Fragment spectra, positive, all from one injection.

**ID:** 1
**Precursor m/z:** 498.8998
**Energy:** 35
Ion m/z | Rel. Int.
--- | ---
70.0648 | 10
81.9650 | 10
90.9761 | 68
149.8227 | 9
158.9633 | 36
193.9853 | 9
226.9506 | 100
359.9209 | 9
Likely salt cluster ion: C7H3O10F6Na6+. Confidence 0.96. RT 576 s.

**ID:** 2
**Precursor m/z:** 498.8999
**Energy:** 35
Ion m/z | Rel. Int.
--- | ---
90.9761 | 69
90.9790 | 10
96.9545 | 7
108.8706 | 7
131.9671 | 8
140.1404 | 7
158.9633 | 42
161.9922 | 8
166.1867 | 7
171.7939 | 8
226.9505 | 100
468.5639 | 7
Likely salt cluster ion: C7H3O10F6Na6+. Confidence 0.96. RT 573 s.

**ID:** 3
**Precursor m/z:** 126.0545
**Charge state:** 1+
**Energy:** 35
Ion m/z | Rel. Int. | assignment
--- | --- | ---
53.0383 | 10 | C4H5+ (loss of C2H3NO2)
54.0335 | 4 | C3H4N+ (loss of C3H4O2)
56.0491 | 4 | C3H6N+ (loss of C3H2O2)
56.9645 | 16 | 
57.0332 | 3 | C3H5O+ (loss of C3H3NO)
70.0648 | 3 | C4H8N+ (loss of C2O2)
71.0123 | 5 | C3H3O2+ (loss of C3H5N)
80.0490 | 8 | C5H6N+ (loss of CH2O2)
81.0330 | 9 | C5H5O+ (loss of CH3NO)
84.9592 | 23 | 
102.9697 | 7 | 
108.0438 | 10 | C6H6NO+ (loss of H2O)
109.0279 | 3 | C6H5O2+ (loss of NH3)
126.0543 | 100 | precursor
C6H8NO2+; most likely C6H7NO2 as [M+H]+. No structure assigned. Confidence 0.80. RT 576 s.
Candidates for C6H7NO2 [M+H]+, with the chance of each: 7-methyl-4H-1,4-oxazepin-5-one, CC1=CC(=O)NC=CO1: 9%; 2-methyl-4H-1,4-oxazepin-5-one, CC1=CNC(=O)C=CO1: 6%; Cc1occc(=O)c1N (in silico): 4%; 2-methyl-1,4-oxazepin-6-ol, CC1=CN=CC(O)=CO1: 3%; Cc1c(N)occc1=O (in silico): 3%; none of these: 75%

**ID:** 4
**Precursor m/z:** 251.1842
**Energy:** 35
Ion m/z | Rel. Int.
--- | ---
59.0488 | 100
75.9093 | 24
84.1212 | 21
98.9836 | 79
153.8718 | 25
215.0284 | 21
Composition C12H27O5+; not identified further. A better scan would help confirm this. Some main peaks are unassigned, so the spectrum may be mixed. The spectrum may be mixed. RT 576 s.

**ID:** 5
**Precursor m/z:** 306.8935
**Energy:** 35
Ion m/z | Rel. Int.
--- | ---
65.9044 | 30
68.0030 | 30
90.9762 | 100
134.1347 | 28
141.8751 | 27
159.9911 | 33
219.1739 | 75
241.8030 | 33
Likely inorganic or metal-containing ion. A better scan would help confirm this. Confidence 0.78. RT 575 s.

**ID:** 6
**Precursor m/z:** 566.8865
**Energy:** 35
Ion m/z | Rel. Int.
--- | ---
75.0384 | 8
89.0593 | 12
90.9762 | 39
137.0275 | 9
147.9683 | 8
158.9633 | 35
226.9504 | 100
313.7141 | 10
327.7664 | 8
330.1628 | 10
Likely inorganic or metal-containing ion. Confidence 0.80. RT 575 s.

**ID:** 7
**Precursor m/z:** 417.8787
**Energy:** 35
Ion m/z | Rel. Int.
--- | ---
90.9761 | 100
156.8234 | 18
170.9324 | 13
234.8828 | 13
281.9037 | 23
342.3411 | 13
Likely inorganic or metal-containing ion. Confidence 0.65. RT 573 s.

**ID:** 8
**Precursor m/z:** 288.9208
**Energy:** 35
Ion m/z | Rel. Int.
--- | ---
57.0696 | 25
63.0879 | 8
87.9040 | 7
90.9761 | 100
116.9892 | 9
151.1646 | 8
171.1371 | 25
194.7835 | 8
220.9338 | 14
Unassigned. RT 574 s.

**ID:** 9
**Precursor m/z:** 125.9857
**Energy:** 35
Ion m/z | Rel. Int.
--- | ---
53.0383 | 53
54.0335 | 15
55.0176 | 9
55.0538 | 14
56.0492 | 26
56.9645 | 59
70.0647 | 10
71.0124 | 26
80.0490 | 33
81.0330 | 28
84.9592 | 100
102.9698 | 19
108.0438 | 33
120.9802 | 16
Unassigned. The spectrum may be mixed. RT 576 s.

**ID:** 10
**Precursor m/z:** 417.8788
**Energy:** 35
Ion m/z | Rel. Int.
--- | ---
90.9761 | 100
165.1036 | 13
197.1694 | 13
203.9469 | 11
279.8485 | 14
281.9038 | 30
Likely inorganic or metal-containing ion. Confidence 0.65. RT 577 s.

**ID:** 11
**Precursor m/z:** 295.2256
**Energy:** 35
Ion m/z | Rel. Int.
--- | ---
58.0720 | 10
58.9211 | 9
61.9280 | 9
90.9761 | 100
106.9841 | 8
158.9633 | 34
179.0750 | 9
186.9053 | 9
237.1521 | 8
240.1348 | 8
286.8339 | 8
Ion formula probably C18H31O3+. A better scan would help confirm this. Some main peaks are unassigned, so the spectrum may be mixed. The spectrum may be mixed. RT 575 s.

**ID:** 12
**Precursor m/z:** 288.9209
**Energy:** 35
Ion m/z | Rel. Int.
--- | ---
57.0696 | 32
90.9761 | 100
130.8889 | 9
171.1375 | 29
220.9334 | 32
Unassigned. RT 577 s.

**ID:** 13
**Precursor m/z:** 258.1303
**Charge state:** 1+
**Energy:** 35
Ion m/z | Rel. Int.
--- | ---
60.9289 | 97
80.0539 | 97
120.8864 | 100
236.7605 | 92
Ion formula probably C10H21NNaO5+. A better scan would help confirm this. Some main peaks are unassigned, so the spectrum may be mixed. RT 577 s.

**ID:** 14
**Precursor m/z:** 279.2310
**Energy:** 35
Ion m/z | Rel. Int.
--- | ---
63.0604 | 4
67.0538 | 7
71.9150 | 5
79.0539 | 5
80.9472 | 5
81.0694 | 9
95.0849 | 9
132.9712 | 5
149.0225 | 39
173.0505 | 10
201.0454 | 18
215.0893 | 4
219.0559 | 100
Composition C18H31O2+; not identified further. Another ion of the same compound would help confirm this. Some main peaks are unassigned, so the spectrum may be mixed. The spectrum may be mixed. RT 577 s.

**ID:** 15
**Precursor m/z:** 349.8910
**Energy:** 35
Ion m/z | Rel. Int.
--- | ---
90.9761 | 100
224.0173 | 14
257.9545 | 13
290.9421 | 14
Likely inorganic or metal-containing ion. Confidence 0.65. RT 576 s.

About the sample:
Species: Homo sapiens
Mass spectrometer: Obitrap ID-X Tribrid
Method: HILIC, positive ESI, metabolomics
Material: tibial bone
Decomposition stage: Skeletonised
Time: 872 days post-mortem
Clinical group: deceased body donor
Study: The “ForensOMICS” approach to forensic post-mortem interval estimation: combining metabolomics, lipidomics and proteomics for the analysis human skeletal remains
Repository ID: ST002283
